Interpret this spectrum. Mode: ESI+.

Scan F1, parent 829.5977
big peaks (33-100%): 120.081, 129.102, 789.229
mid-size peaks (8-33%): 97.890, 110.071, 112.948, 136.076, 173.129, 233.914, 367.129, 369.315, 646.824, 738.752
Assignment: Low-mass fragments fit 173.129 C8H17N2O2+, 136.076 C8H10NO+, 129.102 C6H13N2O+, 120.081 C8H10N+, 110.071 C5H8N3+. Commonly read as 136.076 (tyrosine immonium), 120.081 (phenylalanine immonium), 110.071 (histidine immonium), though other structures fit. No confident formula. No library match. RT 581 s. Collision energy 35.

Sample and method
Acquired on: Thermo Orbitrap ID-X tribrid
Study design: Plasma metabolomics of adult COVID-19 patients to find metabolite changes linked to disease severity (non-severe outpatients versus severe hospitalized patients).
This injection: run type: pooled QC; chromatography: Reversed phase; Thermo Accucore C18 (100 2.1mm, 2.6um); material: Blood (plasma)
Dataset: Metabolomics of COVID patients
Repository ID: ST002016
